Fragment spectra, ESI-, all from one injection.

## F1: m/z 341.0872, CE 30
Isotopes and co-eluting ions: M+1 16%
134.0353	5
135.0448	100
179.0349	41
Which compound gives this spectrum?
[M-H]- of C15H18O9; probably Caffeic acid 3-glucoside, O=C(O)C=Cc1ccc(O)c(OC2OC(CO)C(O)C(O)C2O)c1 or a near isomer. Estimated probability 0.87. Observed at 3.1 min.
Fragment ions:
m/z 135.0448 C8H7O2-
m/z 179.0349 C9H7O4- loss of C6H10O5
Ranked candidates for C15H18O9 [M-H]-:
Glucocaffeic acid, O=C(O)C=Cc1ccc(OC2OC(CO)C(O)C(O)C2O)c(O)c1 (10%)
Caffeic acid hexoside, O=C(C=Cc1ccc(O)c(O)c1)OC1OC(CO)C(O)C(O)C1O (10%)
Caffeic acid 3-glucoside, O=C(O)C=Cc1ccc(O)c(OC2OC(CO)C(O)C(O)C2O)c1 (6%)
none of these (74%)

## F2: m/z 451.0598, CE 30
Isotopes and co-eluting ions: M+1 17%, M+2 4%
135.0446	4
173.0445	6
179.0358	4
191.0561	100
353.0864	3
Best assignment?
Formula candidates: C14H19N4O9S2-, score 0.10. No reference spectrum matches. Observed at 3.1 min.

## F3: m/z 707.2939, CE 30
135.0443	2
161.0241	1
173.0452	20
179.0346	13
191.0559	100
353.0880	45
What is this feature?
Formula candidates: C35H47O15-, score 0.88. Top candidate: [M-H]- of C35H48O15. Under C35H47O15-: fragment formulas: 353.0880 C16H17O9-, 191.0559 C7H11O6-, 179.0346 C9H7O4-, 173.0452 C7H9O5-. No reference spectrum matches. The spectrum may be mixed. Observed at 3.1 min.

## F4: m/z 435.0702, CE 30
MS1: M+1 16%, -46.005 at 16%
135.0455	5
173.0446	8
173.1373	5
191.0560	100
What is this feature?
Tentative composition C17H20ClO11-. This ion alone may not settle the call. Estimated probability 0.64. Observed at 3.1 min.
Fragment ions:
m/z 135.0455 C8H7O2-
m/z 173.0446 C7H9O5-
m/z 191.0560 C7H11O6-

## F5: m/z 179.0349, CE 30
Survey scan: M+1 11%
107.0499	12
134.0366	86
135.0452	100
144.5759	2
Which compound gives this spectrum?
[M-H]- of C9H8O4, probably Caffeic acid, O=C(O)C=Cc1ccc(O)c(O)c1. Estimated probability 0.73. Observed at 3.2 min.
Fragment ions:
m/z 107.0499 C7H7O- loss of C2O3
m/z 134.0366 C8H6O2-•
m/z 135.0452 C8H7O2- loss of CO2
Ranked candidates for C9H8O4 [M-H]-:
Caffeic acid, O=C(O)C=Cc1ccc(O)c(O)c1 (73%)
none of these (27%)

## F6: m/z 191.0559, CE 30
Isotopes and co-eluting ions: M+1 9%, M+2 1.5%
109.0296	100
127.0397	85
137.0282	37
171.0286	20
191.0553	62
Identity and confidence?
[M-H]- of C7H12O6; a weak lead is Quinic acid, O=C(O)C1(O)CC(O)C(O)C(O)C1 or something close to it. Estimated probability 0.60. Observed at 3.2 min.
Fragment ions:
m/z 109.0296 C6H5O2- loss of CH6O4
m/z 127.0397 C6H7O3- loss of CH2O2 + H2O
m/z 191.0553 C7H11O6- precursor
Ranked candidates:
Quinic acid, O=C(O)C1(O)CC(O)C(O)C(O)C1 as [M-H]- (41%)
Conduritol, OC1C=CC(O)C(O)C1O as [M+HCOO]- (16%)
4-hydroxymethylcyclopent-4-ene-1,2,3-triol, OCC1=CC(O)C(O)C1O as [M+HCOO]- (12%)
2,3,4,5,6-pentahydroxycyclohexane-1-carbaldehyde, O=CC1C(O)C(O)C(O)C(O)C1O as [M-H]- (6%)
none of these (25%)

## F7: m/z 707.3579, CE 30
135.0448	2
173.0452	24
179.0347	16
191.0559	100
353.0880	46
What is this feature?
Formula candidates: C37H56O11P-, score 0.80. Top candidate: [M-H]- of C37H57O11P. Under C37H56O11P-: assigned ions: 191.0559 C7H11O6-, 179.0347 C9H7O4-, 173.0452 C7H9O5-. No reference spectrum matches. The spectrum may be mixed. Observed at 3.2 min.

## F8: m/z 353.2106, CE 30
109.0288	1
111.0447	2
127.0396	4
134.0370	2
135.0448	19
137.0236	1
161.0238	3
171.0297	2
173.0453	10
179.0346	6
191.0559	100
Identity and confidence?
Formula candidates: C16H34O6P-, score 0.88. Top candidate: [M-H]- of C16H35O6P. Under C16H34O6P-: peaks explained: 135.0448 C8H7O2-, 127.0396 C6H7O3-. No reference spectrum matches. The spectrum may be mixed. Observed at 3.2 min.

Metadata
Organism: Ipomoea batatas
Instrument: Shimadzu LCMS-9030
Preparation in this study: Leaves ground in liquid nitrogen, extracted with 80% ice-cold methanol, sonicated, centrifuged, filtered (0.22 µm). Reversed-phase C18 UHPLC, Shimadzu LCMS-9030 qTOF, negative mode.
Sample: material: leaves; strain: Atacama; extract: 80% methanol; method: reversed-phase C18, negative mode, Shimadzu LCMS-9030 qTOF; number: 4
Dataset: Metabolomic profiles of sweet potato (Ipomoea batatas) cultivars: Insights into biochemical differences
